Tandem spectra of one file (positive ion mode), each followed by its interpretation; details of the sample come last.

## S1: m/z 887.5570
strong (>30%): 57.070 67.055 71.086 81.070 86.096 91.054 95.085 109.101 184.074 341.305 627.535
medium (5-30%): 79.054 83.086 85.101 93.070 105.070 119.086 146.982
Fragments with one fitting formula: 119.086 C9H11+, 109.101 C8H13+, 105.070 C8H9+, 95.085 C7H11+, 93.070 C7H9+, 91.054 C7H7+, 86.096 C5H12N+, 85.101 C6H13+, 83.086 C6H11+, 81.070 C6H9+, 79.054 C6H7+, 71.086 C5H11+, 67.055 C5H7+, 57.070 C4H9+. Possible markers: 91.054 (benzyl or tropylium). Observed at 7.9 min.

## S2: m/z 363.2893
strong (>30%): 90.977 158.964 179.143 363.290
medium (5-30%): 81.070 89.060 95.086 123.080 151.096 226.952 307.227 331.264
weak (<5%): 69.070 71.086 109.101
The ion is C23H39O3+. This scan alone may not settle the call. Observed at 7.9 min.

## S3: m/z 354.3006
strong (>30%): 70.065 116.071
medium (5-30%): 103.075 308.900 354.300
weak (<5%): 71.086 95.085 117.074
Likely N-Palmitoyl proline, CCCCCCCCCCCCCCCC(=O)N1CCCC1C(=O)O or a close isomer (C21H39NO3, [M+H]+). Likely class: Carboxylic acids and derivatives. Estimated probability 0.79. Observed at 7.9 min.
Chance of each structure for C21H39NO3 [M+H]+: N-Palmitoyl proline, CCCCCCCCCCCCCCCC(=O)N1CCCC1C(=O)O, p=79% | other, p=21%
Assigned peaks: m/z 70.065 C4H8N+ | m/z 103.075 C5H11O2+ | m/z 116.071 C5H10NO2+ | m/z 354.300 precursor

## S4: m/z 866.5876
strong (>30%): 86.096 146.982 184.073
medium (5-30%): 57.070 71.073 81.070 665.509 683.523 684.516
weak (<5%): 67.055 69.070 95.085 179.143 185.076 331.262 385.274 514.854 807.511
A weak lead: PC 40:6;O2, C48H84NO10P, [M+H]+. Estimated probability 0.60. Observed at 7.9 min.
Assigned peaks: m/z 57.070 C4H9+ | m/z 67.055 C5H7+ | m/z 81.070 C6H9+ | m/z 86.096 C5H12N+ | m/z 184.073 C5H15NO4P+ | m/z 331.262 C22H35O2+ | m/z 385.274 C25H37O3+ | m/z 684.516 C35H75NO9P+

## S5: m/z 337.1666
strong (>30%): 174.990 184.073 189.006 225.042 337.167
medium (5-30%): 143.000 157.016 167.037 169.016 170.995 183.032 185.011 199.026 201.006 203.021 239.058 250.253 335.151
Likely metal adduct ion. Estimated probability 0.88. Observed at 7.9 min.

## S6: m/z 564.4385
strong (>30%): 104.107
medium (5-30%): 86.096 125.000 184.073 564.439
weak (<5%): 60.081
Ion C30H63NO6P+, likely [M+H]+ of C30H62NO6P; structure open. Estimated probability 0.94. Observed at 7.9 min.
Assigned peaks: m/z 86.096 C5H12N+ | m/z 104.107 C5H14NO+ | m/z 125.000 C2H6O4P+ | m/z 184.073 C5H15NO4P+ | m/z 564.439 precursor

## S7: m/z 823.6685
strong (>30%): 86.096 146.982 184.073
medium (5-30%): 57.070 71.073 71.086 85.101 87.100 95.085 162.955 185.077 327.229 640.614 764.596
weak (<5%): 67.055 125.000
Tentative composition C46H93N2NaO6P+. Estimated probability 0.58. Observed at 7.9 min.
Assigned peaks: m/z 57.070 C4H9+ | m/z 67.055 C5H7+ | m/z 71.086 C5H11+ | m/z 85.101 C6H13+ | m/z 86.096 C5H12N+ | m/z 95.085 C7H11+ | m/z 146.982 C2H5NaO4P+

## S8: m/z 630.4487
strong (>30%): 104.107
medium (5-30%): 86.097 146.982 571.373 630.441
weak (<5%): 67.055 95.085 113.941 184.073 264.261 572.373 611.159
A weak lead: LPC 24:0, C32H66NO7P, [M+Na]+. Estimated probability 0.51. Observed at 7.9 min.
Assigned peaks: m/z 86.097 C5H12N+ | m/z 104.107 C5H14NO+ | m/z 146.982 C2H5NaO4P+ | m/z 571.373 C29H57NaO7P+ | m/z 630.441 precursor

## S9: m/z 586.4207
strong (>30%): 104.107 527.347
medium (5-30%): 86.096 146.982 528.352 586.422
Likely the lipid LPC O-22:1 (C30H62NO6P, [M+Na]+). Estimated probability 0.89. Observed at 7.9 min.
Assigned peaks: m/z 86.096 C5H12N+ | m/z 104.107 C5H14NO+ | m/z 146.982 C2H5NaO4P+ | m/z 527.347 C27H53NaO6P+ | m/z 586.422 precursor

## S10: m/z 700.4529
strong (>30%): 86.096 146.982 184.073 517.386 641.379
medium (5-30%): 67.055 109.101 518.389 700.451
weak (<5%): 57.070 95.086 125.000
Tentative composition C35H68NNaO9P+. Estimated probability 0.62. Observed at 7.9 min.
Assigned peaks: m/z 67.055 C5H7+ | m/z 86.096 C5H12N+ | m/z 109.101 C8H13+ | m/z 146.982 C2H5NaO4P+ | m/z 517.386 C30H54NaO5+ | m/z 641.379 C32H59NaO9P+ | m/z 700.451 precursor

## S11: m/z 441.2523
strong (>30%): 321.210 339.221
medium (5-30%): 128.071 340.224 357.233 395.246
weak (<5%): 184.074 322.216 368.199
Candidate ion formulas, none certain: C21H37N4O4S+, score 0.24. Precursor loses CH2O2 to 395.246. Fragments with one fitting formula: 128.071 C6H10NO2+. Observed at 7.9 min.

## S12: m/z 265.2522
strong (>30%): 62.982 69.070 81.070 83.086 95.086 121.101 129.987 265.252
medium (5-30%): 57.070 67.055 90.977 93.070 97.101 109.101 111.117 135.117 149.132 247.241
The ion is C18H33O+. Estimated probability 1.00. Observed at 7.9 min.
Assigned peaks: m/z 57.070 C4H9+ | m/z 67.055 C5H7+ | m/z 69.070 C5H9+ | m/z 81.070 C6H9+ | m/z 83.086 C6H11+ | m/z 93.070 C7H9+ | m/z 95.086 C7H11+ | m/z 97.101 C7H13+ | m/z 109.101 C8H13+ | m/z 111.117 C8H15+ | m/z 121.101 C9H13+ | m/z 135.117 C10H15+ | m/z 149.132 C11H17+ | m/z 247.241 C18H31+ | m/z 265.252 precursor

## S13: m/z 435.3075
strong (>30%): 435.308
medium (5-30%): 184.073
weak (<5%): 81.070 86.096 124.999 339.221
Fragments with one fitting formula: 86.096 C5H12N+, 81.070 C6H9+. Observed at 7.9 min.

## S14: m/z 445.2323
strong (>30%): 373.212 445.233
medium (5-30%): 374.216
Tentative composition C20H39NaO7P+. This scan alone may not settle the call. Estimated probability 0.70. Observed at 8.0 min.
Assigned peaks: m/z 373.212 C17H35NaO5P+ | m/z 445.233 precursor

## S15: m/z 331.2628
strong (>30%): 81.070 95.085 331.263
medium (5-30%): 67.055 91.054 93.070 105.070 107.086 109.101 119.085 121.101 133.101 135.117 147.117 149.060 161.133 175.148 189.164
A weak lead: FA 22:4;O, C22H36O3, [M+H-H2O]+. Estimated probability 0.84. Observed at 8.0 min.
Assigned peaks: m/z 67.055 C5H7+ | m/z 81.070 C6H9+ | m/z 91.054 C7H7+ | m/z 93.070 C7H9+ | m/z 95.085 C7H11+ | m/z 105.070 C8H9+ | m/z 107.086 C8H11+ | m/z 109.101 C8H13+ | m/z 119.085 C9H11+ | m/z 121.101 C9H13+ | m/z 133.101 C10H13+ | m/z 135.117 C10H15+ | m/z 147.117 C11H15+ | m/z 149.060 C9H9O2+ | m/z 161.133 C12H17+ | m/z 175.148 C13H19+ | m/z 189.164 C14H21+ | m/z 331.263 precursor

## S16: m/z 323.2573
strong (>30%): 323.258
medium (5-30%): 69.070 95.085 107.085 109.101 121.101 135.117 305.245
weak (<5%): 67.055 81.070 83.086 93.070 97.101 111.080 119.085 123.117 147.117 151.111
Ion C20H35O3+, likely [M+H]+ of C20H34O3; structure open. Estimated probability 0.85. Observed at 8.0 min.
Chance of each structure for C20H34O3 [M+H]+: CCCc1oc(CCCCCCCCCCC(=O)O)c(C)c1C, p=19% | CCCCCc1oc(CCCCCCCCC(=O)O)c(C)c1C, p=10% | other, p=71%
Assigned peaks: m/z 67.055 C5H7+ | m/z 69.070 C5H9+ | m/z 81.070 C6H9+ | m/z 83.086 C6H11+ | m/z 93.070 C7H9+ | m/z 95.085 C7H11+ | m/z 97.101 C7H13+ | m/z 107.085 C8H11+ | m/z 109.101 C8H13+ | m/z 111.080 C7H11O+ | m/z 119.085 C9H11+ | m/z 121.101 C9H13+ | m/z 123.117 C9H15+ | m/z 135.117 C10H15+ | m/z 147.117 C11H15+ | m/z 151.111 C10H15O+ | m/z 323.258 precursor

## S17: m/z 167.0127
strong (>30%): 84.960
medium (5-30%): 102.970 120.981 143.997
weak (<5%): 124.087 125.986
Likely inorganic or metal-containing ion. Estimated probability 0.80. Observed at 8.0 min.

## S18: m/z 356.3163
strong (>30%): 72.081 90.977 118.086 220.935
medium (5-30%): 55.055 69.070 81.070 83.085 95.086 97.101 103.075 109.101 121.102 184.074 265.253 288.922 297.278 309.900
[M+H]+ of C21H41NO3; a weak lead is 2-(hexadecanoylamino)pentanoic acid, CCCCCCCCCCCCCCCC(=O)NC(CCC)C(=O)O or something close to it. Likely class: Carboxylic acids and derivatives. Estimated probability 0.60. Observed at 8.0 min.
Assigned peaks: m/z 55.055 C4H7+ | m/z 69.070 C5H9+ | m/z 72.081 C4H10N+ | m/z 81.070 C6H9+ | m/z 83.085 C6H11+ | m/z 95.086 C7H11+ | m/z 97.101 C7H13+ | m/z 103.075 C5H11O2+ | m/z 109.101 C8H13+ | m/z 118.086 C5H12NO2+ | m/z 121.102 C9H13+ | m/z 265.253 C18H33O+ | m/z 297.278 C19H37O2+

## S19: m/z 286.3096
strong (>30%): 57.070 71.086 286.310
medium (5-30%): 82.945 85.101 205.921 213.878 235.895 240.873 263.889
Candidate ion formulas, none certain: C18H40NO+, score 0.60. Assuming C18H40NO+: assigned ions: 85.101 C6H13+, 71.086 C5H11+, 57.070 C4H9+. Observed at 8.0 min.

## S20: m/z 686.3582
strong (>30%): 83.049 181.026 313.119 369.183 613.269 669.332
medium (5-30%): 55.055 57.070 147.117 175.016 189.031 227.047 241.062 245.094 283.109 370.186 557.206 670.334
Ion C34H58NO9P2+, likely [M+NH4]+ of C34H54O9P2; structure open. Estimated probability 0.79. Observed at 8.0 min.
Assigned peaks: m/z 55.055 C4H7+ | m/z 57.070 C4H9+ | m/z 83.049 C5H7O+ | m/z 147.117 C11H15+ | m/z 175.016 C6H8O4P+ | m/z 181.026 C5H10O5P+ | m/z 189.031 C7H10O4P+ | m/z 227.047 C10H12O4P+ | m/z 241.062 C11H14O4P+ | m/z 245.094 C11H18O4P+ | m/z 283.109 C14H20O4P+ | m/z 313.119 C15H22O5P+ | m/z 369.183 C19H30O5P+ | m/z 557.206 C26H39O9P2+ | m/z 613.269 C30H47O9P2+ | m/z 669.332 C34H55O9P2+

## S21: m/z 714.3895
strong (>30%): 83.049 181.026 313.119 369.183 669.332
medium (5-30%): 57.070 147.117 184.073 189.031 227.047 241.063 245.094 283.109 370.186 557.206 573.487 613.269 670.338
Precursor loses C2H7N to 669.332. Fragments with one fitting formula: 147.117 C11H15+, 83.049 C5H7O+, 57.070 C4H9+. Observed at 8.0 min.

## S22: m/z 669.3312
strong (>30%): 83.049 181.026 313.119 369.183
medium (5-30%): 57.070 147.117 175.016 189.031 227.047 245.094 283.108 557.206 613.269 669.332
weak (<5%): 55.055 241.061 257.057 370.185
Ion C34H55O9P2+, likely [M+H]+ of C34H54O9P2; structure open. Estimated probability 0.84. Observed at 8.0 min.
Chance of each structure for C34H54O9P2 [M+H]+: COP(=O)(OCC1(CO)COP(=O)(Oc2ccc(C(C)(C)C)cc2C(C)(C)C)OC1)Oc1ccc(C(C)(C)C)cc1C(C)(C)C (in silico), p=19% | other, p=81%
Assigned peaks: m/z 55.055 C4H7+ | m/z 57.070 C4H9+ | m/z 83.049 C5H7O+ | m/z 147.117 C11H15+ | m/z 175.016 C6H8O4P+ | m/z 181.026 C5H10O5P+ | m/z 189.031 C7H10O4P+ | m/z 227.047 C10H12O4P+ | m/z 245.094 C11H18O4P+ | m/z 313.119 C15H22O5P+ | m/z 369.183 C19H30O5P+ | m/z 557.206 C26H39O9P2+ | m/z 613.269 C30H47O9P2+ | m/z 669.332 precursor

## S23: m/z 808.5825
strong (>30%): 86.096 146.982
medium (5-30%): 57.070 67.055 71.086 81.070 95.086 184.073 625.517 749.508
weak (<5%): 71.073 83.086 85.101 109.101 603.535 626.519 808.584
Ion C44H84NNaO8P+, likely [M+Na]+ of C44H84NO8P; structure open. Estimated probability 0.73. Observed at 8.1 min.
Assigned peaks: m/z 57.070 C4H9+ | m/z 67.055 C5H7+ | m/z 71.086 C5H11+ | m/z 81.070 C6H9+ | m/z 86.096 C5H12N+ | m/z 95.086 C7H11+ | m/z 109.101 C8H13+ | m/z 146.982 C2H5NaO4P+ | m/z 603.535 C39H71O4+ | m/z 749.508 C41H75NaO8P+ | m/z 808.584 precursor

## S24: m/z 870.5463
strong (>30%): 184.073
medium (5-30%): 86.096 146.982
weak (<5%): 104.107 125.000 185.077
Tentative composition C46H81NO12P+. Estimated probability 0.76. Observed at 8.1 min.
Chance of each structure: CCCCCC(O)C=CC1C(=O)CC(O)C1CCCCCCC(=O)OC(COC(=O)CCCCCCCCc1oc(CCC)c(C)c1C)COP(=O)(O)OCC[N+](C)(C)C as [M+H]+, p=15% | CCCCCC(O)C=CC1C(=O)CC(O)C1CCCCCCC(=O)OCC(COP(=O)(O)OCC[N+](C)(C)C)OC(=O)CCCCCCCCc1oc(CCC)c(C)c1C as [M+H]+, p=8% | CCC=CCC(C=CC1C2CC(OO2)C1CC=CCCCC(=O)OC(COC(=O)CCCCCCCC=CCCCCCCCC)COP(=O)([O-])OCC[N+](C)(C)C)OO as [M+H]+, p=3% | other, p=74%
Assigned peaks: m/z 86.096 C5H12N+ | m/z 184.073 C5H15NO4P+

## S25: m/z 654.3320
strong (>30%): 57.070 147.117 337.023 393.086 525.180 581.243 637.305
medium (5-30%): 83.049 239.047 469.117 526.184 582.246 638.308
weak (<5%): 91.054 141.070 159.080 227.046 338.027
Tentatively CC(C)(C)c1ccc(OP2(=O)OCC3(CO2)COP(=O)(Oc2ccc(C(C)(C)C)cc2C(C)(C)C)OC3)c(C(C)(C)C)c1 (C33H50O8P2, [M+NH4]+). Estimated probability 0.64. Observed at 8.1 min.
Chance of each structure for C33H50O8P2 [M+NH4]+: CC(C)(C)c1ccc(OP2(=O)OCC3(CO2)COP(=O)(Oc2ccc(C(C)(C)C)cc2C(C)(C)C)OC3)c(C(C)(C)C)c1, p=64% | other, p=36%
Assigned peaks: m/z 57.070 C4H9+ | m/z 83.049 C5H7O+ | m/z 91.054 C7H7+ | m/z 147.117 C11H15+ | m/z 239.047 C11H12O4P+ | m/z 337.023 C11H15O8P2+ | m/z 393.086 C15H23O8P2+ | m/z 469.117 C21H27O8P2+ | m/z 525.180 C25H35O8P2+ | m/z 581.243 C29H43O8P2+ | m/z 637.305 C33H51O8P2+
